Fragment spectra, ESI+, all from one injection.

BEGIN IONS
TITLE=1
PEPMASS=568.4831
568.478 100 C30H66NO8+ precursor
551.453 98 C30H63O8+ (loss of NH3)
552.455 58
327.201 34 C14H31O8+
133.085 26
313.310 19
553.458 13
357.342 9
221.138 9
463.397 7 C26H55O6+
END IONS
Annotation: Tentatively CCCCCCCCCCCCCCCCOCCOCCOCCOCCOCCOCCOCCO or a related isomer (C30H62O8, [M+NH4]+). Class: Organooxygen compounds. Retention 8.0 min.
Ranked candidates for C30H62O8 [M+NH4]+: 0.52 CCCCCCCCCCCCCCCCOCCOCCOCCOCCOCCOCCOCCO | 0.04 CCCCCCCCC(CCCCCC)COCCOCCOCCOCCOCCOCCOCCO | 0.44 something else

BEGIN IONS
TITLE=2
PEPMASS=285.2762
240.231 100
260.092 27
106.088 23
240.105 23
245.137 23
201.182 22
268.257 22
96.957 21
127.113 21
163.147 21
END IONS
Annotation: Best ion formula, uncertain: C18H37O2+. This scan alone may not settle the call. Some main peaks are unassigned, so the spectrum may be mixed. Retention 4.6 min.

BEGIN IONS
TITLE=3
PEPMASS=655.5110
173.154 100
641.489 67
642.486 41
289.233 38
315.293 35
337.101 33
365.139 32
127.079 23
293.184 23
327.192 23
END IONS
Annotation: Best ion formula, uncertain: C36H72NaO8+. This scan alone may not settle the call. Some main peaks are unassigned, so the spectrum may be mixed. Retention 6.9 min.

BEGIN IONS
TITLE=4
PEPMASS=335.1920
335.190 100 C16H28N2NaO4+ precursor
197.114 78
258.075 61
273.045 59
180.145 56
333.163 56
151.097 54 C6H15O4+
165.054 54 C9H9O3+
150.062 49
176.030 49 C7H7NNaO3+
END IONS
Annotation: Best ion formula, uncertain: C16H28N2NaO4+. This ion alone may not settle the call. Retention 4.4 min.

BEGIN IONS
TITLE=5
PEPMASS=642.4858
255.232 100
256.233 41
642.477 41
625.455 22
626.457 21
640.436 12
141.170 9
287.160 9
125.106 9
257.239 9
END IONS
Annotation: Best ion formula, uncertain: C33H69O11+. The selected precursor is its M+1 isotope peak. Retention 6.9 min.

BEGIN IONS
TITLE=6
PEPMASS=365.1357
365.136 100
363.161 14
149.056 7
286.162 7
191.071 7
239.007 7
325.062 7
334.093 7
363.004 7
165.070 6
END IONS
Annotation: Best ion formula, uncertain: C20H22NaO5+. This ion alone may not settle the call. Retention 2.2 min.

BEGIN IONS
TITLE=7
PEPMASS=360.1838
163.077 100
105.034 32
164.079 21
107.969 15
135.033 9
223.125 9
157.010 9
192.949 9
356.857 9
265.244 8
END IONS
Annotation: The ion is C20H26NO5+. This scan alone may not settle the call. Retention 9.2 min.

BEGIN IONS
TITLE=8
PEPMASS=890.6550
890.644 100 C48H93NO11P+ precursor
283.263 99 C18H35O2+
284.268 13
559.287 11
853.778 10
232.108 10 C10H19NO3P+
365.141 10
874.618 10 C47H89NO11P+ (loss of CH4)
132.076 9
875.616 9
END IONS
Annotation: Best ion formula, uncertain: C48H93NO11P+. This scan alone may not settle the call. Retention 7.5 min.

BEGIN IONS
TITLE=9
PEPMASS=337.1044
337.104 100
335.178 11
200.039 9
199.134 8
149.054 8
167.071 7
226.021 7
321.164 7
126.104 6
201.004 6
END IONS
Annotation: Best ion formula, uncertain: C18H18NaO5+. This ion alone may not settle the call. Retention 3.9 min.

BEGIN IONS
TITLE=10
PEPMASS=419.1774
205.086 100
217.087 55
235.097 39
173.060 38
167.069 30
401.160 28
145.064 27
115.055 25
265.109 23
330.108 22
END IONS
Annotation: Reads as metal adduct ion. Retention 3.6 min.

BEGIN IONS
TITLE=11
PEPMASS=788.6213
771.579 100 C44H84O8P+ (loss of NH3)
772.586 56 C43H83NO8P+ (loss of CH4)
177.112 51
221.131 41
313.317 31
773.583 30
235.159 29
726.534 25 C41H77NO7P+ (loss of C3H10O)
159.109 24
175.092 24
END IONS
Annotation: A weak lead: PC 36:1, C44H86NO8P, [M+H]+. This scan alone may not settle the call. Retention 7.9 min.

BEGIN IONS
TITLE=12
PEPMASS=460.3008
363.310 100 C20H43O5+ (loss of H4NO3P)
195.122 25 C8H19O5+
364.312 21
133.088 8
380.339 8
378.222 7
239.188 6
315.182 6
105.072 6
125.095 5 C8H13O+
END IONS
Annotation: Best ion formula, uncertain: C20H47NO8P+. This ion alone may not settle the call. Retention 6.4 min.

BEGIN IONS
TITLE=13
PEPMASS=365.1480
201.114 100
348.260 97
242.000 79
243.098 79
167.920 76
205.126 76
300.104 76
145.037 72
205.064 72 C15H9O+
125.097 65 C8H13O+
END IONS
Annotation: Best ion formula, uncertain: C19H22N2NaO4+. This ion alone may not settle the call. Retention 4.5 min.

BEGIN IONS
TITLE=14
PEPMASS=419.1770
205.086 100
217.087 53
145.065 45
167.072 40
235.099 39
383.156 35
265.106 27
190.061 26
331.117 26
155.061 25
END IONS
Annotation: Reads as metal adduct ion. Retention 3.0 min.

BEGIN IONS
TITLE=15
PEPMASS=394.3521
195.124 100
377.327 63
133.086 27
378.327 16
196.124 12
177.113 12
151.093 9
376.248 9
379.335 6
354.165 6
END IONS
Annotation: Best ion formula, uncertain: C21H48NO5+. Retention 6.9 min.

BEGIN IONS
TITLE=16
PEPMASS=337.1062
337.104 100 C18H18NaO5+ precursor
129.030 5 C7H6NaO+
219.089 5
END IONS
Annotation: Likely Diethylene glycol dibenzoate, O=C(OCCOCCOC(=O)c1ccccc1)c1ccccc1 (C18H18O5, [M+Na]+). Class: Benzene and substituted derivatives. This ion alone may not settle the call. Retention 9.2 min.

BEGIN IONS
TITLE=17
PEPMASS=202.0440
202.044 100 C10H8N3S+ precursor
175.031 15 C9H7N2S+ (loss of HCN)
131.060 9 C8H7N2+ (loss of C2HNS)
114.975 3
131.976 3
92.048 3 C6H6N+
143.105 3
174.832 3
176.036 3
162.009 3
END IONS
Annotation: Likely Thiabendazole, c1ccc2[nH]c(-c3cscn3)nc2c1 (C10H7N3S, [M+H]+). Retention 2.0 min.
Ranked candidates for C10H7N3S [M+H]+: 0.71 Thiabendazole, c1ccc2[nH]c(-c3cscn3)nc2c1 | 0.29 something else

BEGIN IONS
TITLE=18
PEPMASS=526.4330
509.403 100 C27H57O8+ (loss of NH3)
526.430 100 C27H60NO8+ precursor
327.202 78 C14H31O8+
510.409 44
177.110 26
143.106 19 C8H15O2+
209.155 17
133.086 14
221.142 14
444.352 13
END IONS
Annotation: C27H60NO8+; most likely C27H56O8 as [M+NH4]+. No structure assigned. This scan alone may not settle the call. Retention 6.9 min.
Ranked candidates for C27H56O8 [M+NH4]+: 0.16 CCCCCCCCCCCCCOCCOCCOCCOCCOCCOCCOCCO | 0.12 CC(C)CCCCCCCCCCOCCOCCOCCOCCOCCOCCOCCO | 0.72 something else

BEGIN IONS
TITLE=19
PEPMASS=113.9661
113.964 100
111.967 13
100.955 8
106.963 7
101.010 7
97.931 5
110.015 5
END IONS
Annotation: Reads as inorganic or metal-containing ion. Retention 9.9 min.

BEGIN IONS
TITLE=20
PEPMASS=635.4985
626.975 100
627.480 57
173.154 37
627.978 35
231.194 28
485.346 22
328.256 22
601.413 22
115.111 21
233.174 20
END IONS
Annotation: Best ion formula, uncertain: C37H67N2O6+. This ion alone may not settle the call. Retention 9.0 min.

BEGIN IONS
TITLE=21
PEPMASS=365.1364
365.136 100 C20H22NaO5+ precursor
129.988 6
243.098 5
163.078 3
363.308 2
107.969 2
156.119 2
158.969 2
151.097 2 C6H15O4+
320.857 2
END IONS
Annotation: Best ion formula, uncertain: C20H22NaO5+. Retention 9.5 min.

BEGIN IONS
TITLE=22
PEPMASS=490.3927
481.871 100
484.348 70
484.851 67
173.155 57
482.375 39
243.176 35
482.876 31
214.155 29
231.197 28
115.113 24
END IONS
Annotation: Best ion formula, uncertain: C30H52NO4+. This scan alone may not settle the call. Some main peaks are unassigned, so the spectrum may be mixed. Retention 8.1 min.

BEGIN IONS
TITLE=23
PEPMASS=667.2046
353.079 100
354.081 20
355.082 10
356.080 7
199.168 5 C12H23O2+
351.200 4
487.263 3
665.287 3
305.136 3
469.010 3
END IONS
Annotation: Best ion formula, uncertain: C32H36NaO14+. This scan alone may not settle the call. Retention 5.3 min.

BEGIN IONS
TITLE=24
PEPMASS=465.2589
385.292 100 C20H42NaO5+ (loss of HPO3)
386.301 21
463.298 11
186.131 9
463.386 8
386.186 7
386.150 7
438.214 7
159.112 7
214.136 7
END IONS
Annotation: Tentatively CCCCCCCCCCCCOCCOCCOCCOCCOP(=O)(O)O or a related isomer (C20H43O8P, [M+Na]+). This ion alone may not settle the call. Retention 6.4 min.

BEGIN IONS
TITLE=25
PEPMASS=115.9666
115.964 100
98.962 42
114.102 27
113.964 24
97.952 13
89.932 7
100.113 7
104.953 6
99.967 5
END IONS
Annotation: Reads as inorganic or metal-containing ion. Retention 9.9 min.

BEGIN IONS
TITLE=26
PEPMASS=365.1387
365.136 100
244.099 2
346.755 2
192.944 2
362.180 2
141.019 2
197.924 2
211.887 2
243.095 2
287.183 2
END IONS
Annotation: Best ion formula, uncertain: C20H22NaO5+. This scan alone may not settle the call. Retention 8.9 min.

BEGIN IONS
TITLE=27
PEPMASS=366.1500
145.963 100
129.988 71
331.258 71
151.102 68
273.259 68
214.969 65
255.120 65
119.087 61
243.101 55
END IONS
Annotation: Best ion formula, uncertain: C16H25NNaO7+. This ion alone may not settle the call. Retention 9.7 min.

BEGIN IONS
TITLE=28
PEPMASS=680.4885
663.454 100 C42H64O4P+ (loss of NH3)
383.142 43 C22H24O4P+
365.132 41
664.453 40 C41H63NO4P+ (loss of CH4)
439.204 26 C26H32O4P+
327.081 20
607.379 18
440.211 14
307.112 14 C23H15O+
495.265 13 C30H40O4P+
END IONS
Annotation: Best ion formula, uncertain: C42H67NO4P+. Retention 8.8 min.

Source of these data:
Organism or sample type: Homo sapiens
Acquired on: maXis
Material: skin swab
Data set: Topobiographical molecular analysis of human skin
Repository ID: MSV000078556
